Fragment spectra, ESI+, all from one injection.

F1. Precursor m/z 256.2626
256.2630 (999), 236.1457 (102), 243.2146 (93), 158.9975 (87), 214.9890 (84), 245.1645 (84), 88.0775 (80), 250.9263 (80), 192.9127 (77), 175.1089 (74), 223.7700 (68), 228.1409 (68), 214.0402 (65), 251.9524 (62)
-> Best ion formula, uncertain: C16H34NO+. This scan alone may not settle the call. Retention time: 549 s.

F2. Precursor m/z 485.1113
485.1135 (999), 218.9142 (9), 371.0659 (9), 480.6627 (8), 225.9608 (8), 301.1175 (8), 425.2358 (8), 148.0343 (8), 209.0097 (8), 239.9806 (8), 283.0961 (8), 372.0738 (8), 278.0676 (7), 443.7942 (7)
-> The ion is C23H21F3N2NaO3S+. This ion alone may not settle the call. Retention time: 554 s.

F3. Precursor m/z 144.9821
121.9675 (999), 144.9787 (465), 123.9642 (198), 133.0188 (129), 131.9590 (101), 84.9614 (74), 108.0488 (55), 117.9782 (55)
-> Reads as inorganic or metal-containing ion. Confidence 0.80. Retention time: 593 s.

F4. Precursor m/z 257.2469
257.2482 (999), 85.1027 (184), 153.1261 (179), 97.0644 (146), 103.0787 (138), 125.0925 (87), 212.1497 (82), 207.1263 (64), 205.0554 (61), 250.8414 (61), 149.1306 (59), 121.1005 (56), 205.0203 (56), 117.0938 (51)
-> The ion is C16H33O2+. This scan alone may not settle the call. Retention time: 607 s.

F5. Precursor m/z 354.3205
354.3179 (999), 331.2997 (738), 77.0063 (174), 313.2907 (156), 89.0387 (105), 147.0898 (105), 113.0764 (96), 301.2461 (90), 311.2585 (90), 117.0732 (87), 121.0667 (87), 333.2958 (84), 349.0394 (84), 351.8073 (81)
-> Not annotated. Retention time: 636 s.

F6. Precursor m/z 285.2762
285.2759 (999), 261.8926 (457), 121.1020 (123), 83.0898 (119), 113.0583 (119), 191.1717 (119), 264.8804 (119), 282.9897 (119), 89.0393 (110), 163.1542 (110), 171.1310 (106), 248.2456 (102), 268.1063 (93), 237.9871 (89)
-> Best ion formula, uncertain: C18H37O2+. This scan alone may not settle the call. Retention time: 668 s.

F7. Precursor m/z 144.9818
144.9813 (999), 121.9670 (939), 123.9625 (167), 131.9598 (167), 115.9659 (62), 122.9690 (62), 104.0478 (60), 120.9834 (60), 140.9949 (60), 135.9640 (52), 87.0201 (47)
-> Reads as inorganic or metal-containing ion. Confidence 0.80. Retention time: 669 s.

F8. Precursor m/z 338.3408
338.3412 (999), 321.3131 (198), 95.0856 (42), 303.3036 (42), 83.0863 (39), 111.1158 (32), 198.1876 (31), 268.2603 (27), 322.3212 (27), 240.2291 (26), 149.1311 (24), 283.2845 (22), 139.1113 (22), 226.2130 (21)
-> A weak lead: FA 22:1 amide, C22H43NO, [M+H]+. Confidence 0.54. Retention time: 685 s.
Assigned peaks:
- 83.0863 = C6H11+
- 95.0856 = C7H11+
- 111.1158 = C8H15+
- 139.1113 = C9H15O+ loss of C13H29N
- 149.1311 = C11H17+ loss of C11H27NO
- 240.2291 = C15H30NO+ loss of C7H14
- 268.2603 = C17H34NO+ loss of C5H10
- 303.3036 = C22H39+ loss of H2O + NH3
- 321.3131 = C22H41O+ loss of NH3
- 338.3412 = C22H44NO+ precursor

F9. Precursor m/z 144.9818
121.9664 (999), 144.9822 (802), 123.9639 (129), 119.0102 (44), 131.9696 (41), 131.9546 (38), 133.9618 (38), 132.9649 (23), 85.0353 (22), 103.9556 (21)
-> Reads as inorganic or metal-containing ion. Confidence 0.80. Retention time: 736 s.

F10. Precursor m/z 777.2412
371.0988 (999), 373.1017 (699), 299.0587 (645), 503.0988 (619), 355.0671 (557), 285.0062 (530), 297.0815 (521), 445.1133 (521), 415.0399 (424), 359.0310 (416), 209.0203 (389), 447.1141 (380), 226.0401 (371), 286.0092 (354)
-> Reads as siloxane background ion. This scan alone may not settle the call. Confidence 0.93. Retention time: 765 s.

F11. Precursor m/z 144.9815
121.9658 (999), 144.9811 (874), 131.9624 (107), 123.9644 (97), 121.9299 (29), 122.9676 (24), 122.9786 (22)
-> Reads as inorganic or metal-containing ion. Confidence 0.80. Retention time: 769 s.

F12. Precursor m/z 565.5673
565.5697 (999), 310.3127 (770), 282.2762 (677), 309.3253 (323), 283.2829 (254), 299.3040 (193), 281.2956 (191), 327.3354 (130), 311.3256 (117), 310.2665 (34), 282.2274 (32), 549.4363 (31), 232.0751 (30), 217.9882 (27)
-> The ion is C36H73N2O2+. Confidence 1.00. Retention time: 789 s.
Assigned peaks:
- 281.2956 = C18H37N2+
- 282.2762 = C18H36NO+
- 299.3040 = C18H39N2O+
- 309.3253 = C20H41N2+
- 327.3354 = C20H43N2O+
- 565.5697 = C36H73N2O2+ precursor

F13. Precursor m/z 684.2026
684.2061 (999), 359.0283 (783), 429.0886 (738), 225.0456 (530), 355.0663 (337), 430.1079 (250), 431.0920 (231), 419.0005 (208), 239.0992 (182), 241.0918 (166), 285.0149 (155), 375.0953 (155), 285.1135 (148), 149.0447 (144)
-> Reads as siloxane background ion. This scan alone may not settle the call. Confidence 0.93. Retention time: 815 s.

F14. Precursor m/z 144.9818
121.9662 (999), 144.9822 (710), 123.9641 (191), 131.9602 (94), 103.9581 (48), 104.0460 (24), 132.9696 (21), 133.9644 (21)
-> Reads as inorganic or metal-containing ion. Confidence 0.80. Retention time: 832 s.

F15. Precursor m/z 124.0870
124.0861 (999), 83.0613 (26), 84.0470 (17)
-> The ion is C6H10N3+. This scan alone may not settle the call. Confidence 0.98. Retention time: 843 s.
Assigned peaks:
- 83.0613 = C4H7N2+ loss of C2H3N
- 124.0861 = C6H10N3+ precursor

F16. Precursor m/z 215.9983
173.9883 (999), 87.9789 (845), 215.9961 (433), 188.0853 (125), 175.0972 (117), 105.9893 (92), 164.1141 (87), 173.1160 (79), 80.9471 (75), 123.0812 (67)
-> Reads as inorganic or metal-containing ion. This scan alone may not settle the call. Confidence 0.78. Retention time: 852 s.

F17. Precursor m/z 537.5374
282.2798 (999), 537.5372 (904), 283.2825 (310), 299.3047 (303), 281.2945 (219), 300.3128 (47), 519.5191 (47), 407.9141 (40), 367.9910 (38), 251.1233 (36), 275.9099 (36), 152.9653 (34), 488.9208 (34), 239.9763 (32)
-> [M+H]+ of C34H68N2O2; a weak lead is N-[2-(hexadecanoylamino)ethyl]hexadecanamide, CCCCCCCCCCCCCCCC(=O)NCCNC(=O)CCCCCCCCCCCCCCC or something close to it. Class: Fatty Acyls. Confidence 0.65. Retention time: 856 s.
Assigned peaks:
- 281.2945 = C18H37N2+
- 282.2798 = C18H36NO+
- 299.3047 = C18H39N2O+
- 519.5191 = C34H67N2O+ loss of H2O
- 537.5372 = C34H69N2O2+ precursor
Possible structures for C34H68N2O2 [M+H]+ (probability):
- N-[2-(hexadecanoylamino)ethyl]hexadecanamide, CCCCCCCCCCCCCCCC(=O)NCCNC(=O)CCCCCCCCCCCCCCC: 65%
- not listed: 35%

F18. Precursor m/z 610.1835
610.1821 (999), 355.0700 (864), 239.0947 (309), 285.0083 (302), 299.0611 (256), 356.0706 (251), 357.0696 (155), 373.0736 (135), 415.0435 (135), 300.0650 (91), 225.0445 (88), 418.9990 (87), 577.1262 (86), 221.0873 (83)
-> Reads as siloxane background ion. This scan alone may not settle the call. Confidence 0.93. Retention time: 859 s.

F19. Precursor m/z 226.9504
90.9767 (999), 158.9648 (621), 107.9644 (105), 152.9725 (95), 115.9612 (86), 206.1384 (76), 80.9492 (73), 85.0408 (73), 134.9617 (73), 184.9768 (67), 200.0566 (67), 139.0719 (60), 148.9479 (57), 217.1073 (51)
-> Reads as inorganic or metal-containing ion. Confidence 0.80. Retention time: 863 s.

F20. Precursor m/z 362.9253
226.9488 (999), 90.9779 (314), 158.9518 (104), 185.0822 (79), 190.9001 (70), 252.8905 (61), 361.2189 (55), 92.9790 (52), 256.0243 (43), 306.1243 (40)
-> Reads as inorganic or metal-containing ion. This scan alone may not settle the call. Confidence 0.78. Retention time: 874 s.

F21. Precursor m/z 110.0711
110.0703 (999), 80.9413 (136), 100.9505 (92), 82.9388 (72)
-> Best ion formula, uncertain: C5H8N3+. Retention time: 875 s.

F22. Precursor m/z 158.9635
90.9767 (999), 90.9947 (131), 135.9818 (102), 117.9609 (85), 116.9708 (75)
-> Probably not a sample metabolite as such: salt cluster ion, C2H2O4Na3+. This scan alone may not settle the call. Confidence 0.95. Retention time: 875 s.

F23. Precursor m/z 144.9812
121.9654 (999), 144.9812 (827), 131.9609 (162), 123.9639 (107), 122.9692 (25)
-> Reads as inorganic or metal-containing ion. Confidence 0.80. Retention time: 876 s.

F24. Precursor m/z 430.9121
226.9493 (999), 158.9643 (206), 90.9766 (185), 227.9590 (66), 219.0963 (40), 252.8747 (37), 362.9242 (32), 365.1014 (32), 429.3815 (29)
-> Reads as inorganic or metal-containing ion. Confidence 0.80. Retention time: 876 s.

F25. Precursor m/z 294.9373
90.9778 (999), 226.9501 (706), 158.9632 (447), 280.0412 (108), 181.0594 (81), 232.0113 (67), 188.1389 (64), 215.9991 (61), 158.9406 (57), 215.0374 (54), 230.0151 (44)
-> Reads as inorganic or metal-containing ion. Confidence 0.80. Retention time: 876 s.

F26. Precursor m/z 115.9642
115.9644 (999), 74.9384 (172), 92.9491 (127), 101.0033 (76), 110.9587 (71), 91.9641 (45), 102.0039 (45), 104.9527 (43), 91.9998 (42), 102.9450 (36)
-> Reads as inorganic or metal-containing ion. Confidence 0.80. Retention time: 881 s.

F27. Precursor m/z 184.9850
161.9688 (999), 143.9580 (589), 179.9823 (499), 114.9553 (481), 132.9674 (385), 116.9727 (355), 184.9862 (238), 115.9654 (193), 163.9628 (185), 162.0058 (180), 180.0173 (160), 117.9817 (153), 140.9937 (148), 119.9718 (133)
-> Reads as inorganic or metal-containing ion. This scan alone may not settle the call. Confidence 0.78. Retention time: 881 s.

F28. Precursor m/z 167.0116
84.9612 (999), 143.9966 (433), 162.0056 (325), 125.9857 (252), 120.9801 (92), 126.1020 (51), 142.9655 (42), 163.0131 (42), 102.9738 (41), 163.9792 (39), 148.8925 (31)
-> Reads as inorganic or metal-containing ion. Confidence 0.80. Retention time: 883 s.

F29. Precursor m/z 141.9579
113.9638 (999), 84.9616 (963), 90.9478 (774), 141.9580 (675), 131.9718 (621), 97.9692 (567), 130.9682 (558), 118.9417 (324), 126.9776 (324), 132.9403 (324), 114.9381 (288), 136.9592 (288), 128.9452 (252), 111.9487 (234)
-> Reads as inorganic or metal-containing ion. This scan alone may not settle the call. Confidence 0.78. Retention time: 885 s.

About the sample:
Species: Citrus sinensis
Acquired on: maXis 4G
Extract: ethanol (100%)
Material: leaf
Data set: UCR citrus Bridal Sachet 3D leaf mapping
